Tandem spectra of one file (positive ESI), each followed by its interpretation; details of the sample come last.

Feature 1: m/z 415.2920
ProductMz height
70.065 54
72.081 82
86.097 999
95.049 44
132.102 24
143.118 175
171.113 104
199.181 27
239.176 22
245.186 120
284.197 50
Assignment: [M+H]+ of C20H38N4O5; a weak lead is CC(C)CC(NC(=O)C(CC(C)C)NC(=O)C(NC(=O)C(C)N)C(C)C)C(=O)O or something close to it. Confidence 0.51. tR 8.4 min.

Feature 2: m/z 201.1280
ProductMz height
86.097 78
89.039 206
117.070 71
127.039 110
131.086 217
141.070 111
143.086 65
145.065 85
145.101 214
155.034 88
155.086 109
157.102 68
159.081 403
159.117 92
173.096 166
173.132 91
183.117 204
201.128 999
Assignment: Precursor loses H2O to 183.117, C2H4 to 173.096, C3H6 to 159.081, C2H6O to 155.086. By mass alone: 173.132 C13H17+, 159.117 C12H15+, 155.086 C12H11+, 145.101 C11H13+, 141.070 C11H9+, 131.086 C10H11+, 117.070 C9H9+, 89.039 C7H5+. tR 8.4 min.

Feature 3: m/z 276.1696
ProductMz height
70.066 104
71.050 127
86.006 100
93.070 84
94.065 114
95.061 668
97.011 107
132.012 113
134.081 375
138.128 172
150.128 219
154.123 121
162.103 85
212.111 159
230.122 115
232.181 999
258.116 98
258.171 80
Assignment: By mass alone: 162.103 C9H12N3+, 154.123 C9H16NO+, 150.128 C10H16N+, 138.128 C9H16N+, 95.061 C5H7N2+, 94.065 C6H8N+, 71.050 C4H7O+, 70.066 C4H8N+. tR 8.6 min.

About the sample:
Source: Solanum lycopersicum
Mass spectrometer: Q Exactive
Material: Mesocarp
Method: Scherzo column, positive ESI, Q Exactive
Extract: methanol-water (1:1)
Dataset: Tomato Endophyte Positive Mode
